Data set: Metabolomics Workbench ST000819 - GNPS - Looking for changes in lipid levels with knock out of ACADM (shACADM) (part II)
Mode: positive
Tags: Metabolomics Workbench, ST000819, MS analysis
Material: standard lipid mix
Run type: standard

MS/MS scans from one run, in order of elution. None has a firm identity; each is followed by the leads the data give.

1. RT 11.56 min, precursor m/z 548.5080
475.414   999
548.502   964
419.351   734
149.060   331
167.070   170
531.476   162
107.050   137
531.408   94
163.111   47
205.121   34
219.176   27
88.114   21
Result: [M+NH4]+ of C35H62O3; probably Irganox 1076, CCCCCCCCCCCCCCCCCCOC(=O)CCc1cc(C(C)(C)C)c(O)c(C(C)(C)C)c1 or a near isomer.
Assigned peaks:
  107.050: C7H7O+
  149.060: C9H9O2+
  163.111: C11H15O+
  167.070: C9H11O3+
  419.351: C27H47O3+
  475.414: C31H55O3+ loss of C4H11N
  531.476: C35H63O3+ loss of NH3
  548.502: C35H66NO3+ (precursor)
Ranked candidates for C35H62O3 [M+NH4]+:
  Irganox 1076, CCCCCCCCCCCCCCCCCCOC(=O)CCc1cc(C(C)(C)C)c(O)c(C(C)(C)C)c1: 0.41
  not listed: 0.59

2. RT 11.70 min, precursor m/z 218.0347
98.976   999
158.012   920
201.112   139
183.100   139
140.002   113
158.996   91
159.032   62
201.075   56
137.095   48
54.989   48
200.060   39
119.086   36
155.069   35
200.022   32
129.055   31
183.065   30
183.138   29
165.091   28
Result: Probably not a sample metabolite as such: calcium adduct ion, CaC6H12NO5+.

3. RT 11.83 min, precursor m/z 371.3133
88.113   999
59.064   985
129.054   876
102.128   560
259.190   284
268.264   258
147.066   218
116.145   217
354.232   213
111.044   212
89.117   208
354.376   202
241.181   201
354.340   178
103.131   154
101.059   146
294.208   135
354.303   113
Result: Fragments with one fitting formula: 102.128 C6H16N+. No formula scored well. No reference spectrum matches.

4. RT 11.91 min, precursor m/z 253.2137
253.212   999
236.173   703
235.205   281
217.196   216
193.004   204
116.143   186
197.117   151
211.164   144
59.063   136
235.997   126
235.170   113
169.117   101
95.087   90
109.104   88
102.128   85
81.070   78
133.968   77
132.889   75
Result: Fragments with one fitting formula: 116.143 C7H18N+, 102.128 C6H16N+. No formula scored well. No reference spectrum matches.

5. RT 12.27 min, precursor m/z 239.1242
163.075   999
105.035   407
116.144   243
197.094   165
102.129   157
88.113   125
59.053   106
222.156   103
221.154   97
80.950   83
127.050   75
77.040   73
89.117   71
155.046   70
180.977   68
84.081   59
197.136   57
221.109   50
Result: Fragments with one fitting formula: 88.113 C5H14N+. No formula scored well. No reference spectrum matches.

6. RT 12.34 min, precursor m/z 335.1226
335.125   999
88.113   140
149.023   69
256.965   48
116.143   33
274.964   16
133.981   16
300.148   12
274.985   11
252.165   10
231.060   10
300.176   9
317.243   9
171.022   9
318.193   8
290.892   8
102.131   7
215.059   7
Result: Fragments with one fitting formula: 116.143 C7H18N+, 88.113 C5H14N+. No formula scored well. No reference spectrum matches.

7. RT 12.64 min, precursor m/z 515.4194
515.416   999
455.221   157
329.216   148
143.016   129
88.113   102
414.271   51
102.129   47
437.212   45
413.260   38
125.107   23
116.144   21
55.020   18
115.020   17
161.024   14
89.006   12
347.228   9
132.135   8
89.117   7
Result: Fragments with one fitting formula: 125.107 C7H13N2+, 116.144 C7H18N+, 102.129 C6H16N+. No formula scored well. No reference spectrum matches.

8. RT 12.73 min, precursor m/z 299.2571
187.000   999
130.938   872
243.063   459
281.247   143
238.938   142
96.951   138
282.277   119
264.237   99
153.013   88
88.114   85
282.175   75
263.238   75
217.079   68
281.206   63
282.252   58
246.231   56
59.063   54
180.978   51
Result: Tentative composition C18H35O3+. This spectrum alone may not be enough to confirm it. Some main peaks are unassigned, so the spectrum may be mixed.

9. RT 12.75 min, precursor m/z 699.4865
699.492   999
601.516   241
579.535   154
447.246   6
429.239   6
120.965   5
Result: C37H73NaO8P+; most likely C37H73O8P as [M+Na]+. No structure assigned.
Assigned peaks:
  579.535: C35H72NaO4+
  601.516: C37H70NaO4+ loss of H3PO4
  699.492: C37H73NaO8P+ (precursor)

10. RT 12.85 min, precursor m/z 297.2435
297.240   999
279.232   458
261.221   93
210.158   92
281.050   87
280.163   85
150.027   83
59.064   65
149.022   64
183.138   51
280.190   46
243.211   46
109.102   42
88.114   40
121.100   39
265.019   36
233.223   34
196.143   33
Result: Precursor loses H2O to 279.232, 2 H2O to 261.221, 3 H2O to 243.211. Candidate ion formulas, none certain: C18H33O3+, score 0.81. If right, neutral C18H32O3, [M+H]+. Assuming C18H33O3+: fragment formulas: 279.232 C18H31O2+, 261.221 C18H29O+, 243.211 C18H27+, 183.138 C11H19O2+, 121.100 C9H13+, 109.102 C8H13+. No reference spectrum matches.

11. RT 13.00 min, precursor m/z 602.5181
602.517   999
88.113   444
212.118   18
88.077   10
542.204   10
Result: Fragments with one fitting formula: 88.113 C5H14N+. Candidate ion formulas, none certain: C38H68NO4+, score 0.17. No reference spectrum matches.

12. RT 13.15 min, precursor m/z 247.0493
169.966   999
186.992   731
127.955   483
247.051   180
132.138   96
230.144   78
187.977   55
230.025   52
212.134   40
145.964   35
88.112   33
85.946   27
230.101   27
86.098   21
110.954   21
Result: Candidate ion formulas, none certain: C7H11N4O4S+, score 0.47. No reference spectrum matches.

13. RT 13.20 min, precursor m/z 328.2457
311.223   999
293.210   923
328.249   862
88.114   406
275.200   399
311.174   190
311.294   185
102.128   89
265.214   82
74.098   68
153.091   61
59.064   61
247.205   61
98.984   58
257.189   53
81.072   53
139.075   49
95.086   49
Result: Tentative composition C18H34NO4+.
Assigned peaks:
  95.086: C7H11+
  139.075: C8H11O2+
  153.091: C9H13O2+
  247.205: C17H27O+ loss of CH7NO3
  257.189: C18H25O+ loss of H9NO3
  275.200: C18H27O2+ loss of 2 H2O + NH3
  293.210: C18H29O3+ loss of H2O + NH3
  311.223: C18H31O4+ loss of NH3
  328.249: C18H34NO4+ (precursor)

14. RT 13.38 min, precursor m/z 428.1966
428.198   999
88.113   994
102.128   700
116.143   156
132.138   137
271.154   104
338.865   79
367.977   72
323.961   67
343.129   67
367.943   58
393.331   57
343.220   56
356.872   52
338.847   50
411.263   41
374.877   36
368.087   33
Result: Fragments with one fitting formula: 132.138 C7H18NO+, 116.143 C7H18N+, 102.128 C6H16N+, 88.113 C5H14N+. No formula scored well. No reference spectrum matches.

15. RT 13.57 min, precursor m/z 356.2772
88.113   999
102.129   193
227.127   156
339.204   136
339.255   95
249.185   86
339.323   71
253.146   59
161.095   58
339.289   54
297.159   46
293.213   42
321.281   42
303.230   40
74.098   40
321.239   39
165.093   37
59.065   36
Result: Candidate ion formulas, none certain: C20H38NO4+, score 0.55. Assuming C20H38NO4+: peaks explained: 339.255 C20H35O4+, 303.230 C20H31O2+, 293.213 C18H29O3+, 227.127 C12H19O4+, 161.095 C11H13O+, 102.129 C6H16N+, 88.113 C5H14N+. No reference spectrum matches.

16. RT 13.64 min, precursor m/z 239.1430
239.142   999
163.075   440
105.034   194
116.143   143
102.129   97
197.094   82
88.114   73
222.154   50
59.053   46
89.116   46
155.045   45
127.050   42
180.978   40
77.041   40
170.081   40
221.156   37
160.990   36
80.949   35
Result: Fragments with one fitting formula: 116.143 C7H18N+, 102.129 C6H16N+. No formula scored well. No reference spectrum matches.

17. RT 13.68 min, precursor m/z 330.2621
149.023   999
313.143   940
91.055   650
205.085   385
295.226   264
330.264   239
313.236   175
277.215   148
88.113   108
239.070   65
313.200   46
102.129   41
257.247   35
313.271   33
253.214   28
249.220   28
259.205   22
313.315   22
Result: Tentative composition C18H36NO4+. This ion alone may not settle the call.

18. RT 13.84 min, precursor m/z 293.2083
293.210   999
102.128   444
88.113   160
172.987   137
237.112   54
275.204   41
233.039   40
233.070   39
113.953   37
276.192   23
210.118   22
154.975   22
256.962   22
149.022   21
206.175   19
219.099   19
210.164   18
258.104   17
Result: Fragments with one fitting formula: 102.128 C6H16N+, 88.113 C5H14N+. No formula scored well. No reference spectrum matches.

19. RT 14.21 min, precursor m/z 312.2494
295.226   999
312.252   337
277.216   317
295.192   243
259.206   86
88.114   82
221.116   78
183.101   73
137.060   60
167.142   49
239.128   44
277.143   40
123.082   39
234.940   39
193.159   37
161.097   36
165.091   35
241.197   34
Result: Tentative composition C18H34NO3+.
Assigned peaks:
  137.060: C8H9O2+
  167.142: C11H19O+
  183.101: C10H15O3+
  259.206: C18H27O+ loss of 2 H2O + NH3
  277.216: C18H29O2+ loss of H2O + NH3
  295.226: C18H31O3+ loss of NH3
  312.252: C18H34NO3+ (precursor)

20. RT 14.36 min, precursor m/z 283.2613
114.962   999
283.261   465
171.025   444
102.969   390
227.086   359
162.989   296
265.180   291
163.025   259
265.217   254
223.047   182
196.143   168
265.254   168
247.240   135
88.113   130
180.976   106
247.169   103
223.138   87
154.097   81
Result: Tentative composition C18H35O2+.

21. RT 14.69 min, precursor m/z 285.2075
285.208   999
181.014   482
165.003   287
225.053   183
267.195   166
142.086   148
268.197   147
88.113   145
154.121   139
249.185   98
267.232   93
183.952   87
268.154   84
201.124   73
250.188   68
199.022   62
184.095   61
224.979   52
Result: Precursor loses 2 H2O to 249.185. Fragments with one fitting formula: 88.113 C5H14N+. No formula scored well. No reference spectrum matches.

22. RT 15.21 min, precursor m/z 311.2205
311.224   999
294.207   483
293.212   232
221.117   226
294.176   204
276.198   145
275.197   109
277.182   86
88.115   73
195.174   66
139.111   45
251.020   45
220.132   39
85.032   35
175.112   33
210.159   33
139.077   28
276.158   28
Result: Tentative composition C18H31O4+.

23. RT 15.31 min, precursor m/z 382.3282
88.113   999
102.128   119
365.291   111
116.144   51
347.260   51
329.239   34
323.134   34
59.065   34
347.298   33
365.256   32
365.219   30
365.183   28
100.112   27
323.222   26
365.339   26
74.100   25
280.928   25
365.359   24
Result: Fragments with one fitting formula: 116.144 C7H18N+, 102.128 C6H16N+, 88.113 C5H14N+. Candidate ion formulas, none certain: C23H44NO3+, score 0.33. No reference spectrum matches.

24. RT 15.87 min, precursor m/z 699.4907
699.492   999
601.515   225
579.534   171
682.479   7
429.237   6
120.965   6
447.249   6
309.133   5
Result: Precursor loses H3PO4 to 601.515. Candidate ion formulas, none certain: C39H72O8P+, score 0.19. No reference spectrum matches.

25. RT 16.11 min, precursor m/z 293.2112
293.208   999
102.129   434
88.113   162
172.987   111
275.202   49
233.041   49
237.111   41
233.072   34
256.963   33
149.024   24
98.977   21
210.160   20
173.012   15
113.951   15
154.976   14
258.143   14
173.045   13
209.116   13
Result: Precursor loses H2O to 275.202. Fragments with one fitting formula: 102.129 C6H16N+, 88.113 C5H14N+. No formula scored well. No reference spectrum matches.
